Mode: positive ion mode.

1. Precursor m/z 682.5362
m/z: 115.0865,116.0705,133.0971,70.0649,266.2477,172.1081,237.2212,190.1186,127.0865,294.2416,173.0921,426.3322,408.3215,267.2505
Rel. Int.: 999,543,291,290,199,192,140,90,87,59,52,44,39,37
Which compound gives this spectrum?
Low-mass fragments fit 173.0921 C7H13N2O3+, 172.1081 C7H14N3O2+, 133.0971 C5H13N2O2+, 127.0865 C6H11N2O+, 116.0705 C5H10NO2+, 115.0865 C5H11N2O+, 70.0649 C4H8N+. Often a marker: 70.0649 (proline immonium); isomers are possible. Candidate ion formulas, none certain: C38H72N3O7+ 0.22. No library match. Elutes at 19.7 min.

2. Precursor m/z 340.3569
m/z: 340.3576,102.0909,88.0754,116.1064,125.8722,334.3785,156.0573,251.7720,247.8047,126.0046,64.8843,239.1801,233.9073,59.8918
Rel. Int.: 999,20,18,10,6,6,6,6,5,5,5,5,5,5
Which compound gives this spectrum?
Ion C22H46NO+, likely [M+H]+ of C22H45NO; structure open. Elutes at 23.0 min.

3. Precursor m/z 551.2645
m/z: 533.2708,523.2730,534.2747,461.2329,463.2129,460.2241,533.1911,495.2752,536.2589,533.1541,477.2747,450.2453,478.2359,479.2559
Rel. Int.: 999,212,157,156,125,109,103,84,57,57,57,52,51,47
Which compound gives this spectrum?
Best ion formula, uncertain: C33H35N4O4+. A better scan would help confirm this. Elutes at 20.6 min.

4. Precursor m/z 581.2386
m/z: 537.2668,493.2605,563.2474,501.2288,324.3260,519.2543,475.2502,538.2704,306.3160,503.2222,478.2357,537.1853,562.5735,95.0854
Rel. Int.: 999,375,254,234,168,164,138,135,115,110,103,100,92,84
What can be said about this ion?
Low-mass fragments fit 95.0854 C7H11+. No formula scored well. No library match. Elutes at 19.6 min.

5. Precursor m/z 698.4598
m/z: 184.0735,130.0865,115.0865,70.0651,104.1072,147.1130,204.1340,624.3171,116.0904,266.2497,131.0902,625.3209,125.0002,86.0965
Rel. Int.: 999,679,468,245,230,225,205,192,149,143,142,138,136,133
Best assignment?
Low-mass fragments fit 147.1130 C6H15N2O2+, 130.0865 C6H12NO2+, 115.0865 C5H11N2O+, 104.1072 C5H14NO+, 86.0965 C5H12N+, 70.0651 C4H8N+. Often a marker: 104.1072 (choline), 70.0651 (proline immonium); isomers are possible. No formula scored well. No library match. Elutes at 19.6 min.

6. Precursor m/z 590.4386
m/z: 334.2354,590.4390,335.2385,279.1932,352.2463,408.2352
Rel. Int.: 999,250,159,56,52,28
assignment: C18H33NNaO3+,C33H61NNaO6+ precursor,-,C15H28NaO3+,C18H35NNaO4+,-
What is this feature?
Ion C33H61NNaO6+, likely [M+Na]+ of C33H61NO6; structure open. Class: Carboxylic acids and derivatives. This ion alone may not settle the call. Elutes at 22.8 min.

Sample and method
Source given for the study: environmental samples
Acquired on: Q Exactive
Preparation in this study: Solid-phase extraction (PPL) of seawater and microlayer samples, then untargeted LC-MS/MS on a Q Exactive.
Sample metadata: setting: seaspray mesocosm; extract: solid-phase extraction (PPL); material: total organic matter
Data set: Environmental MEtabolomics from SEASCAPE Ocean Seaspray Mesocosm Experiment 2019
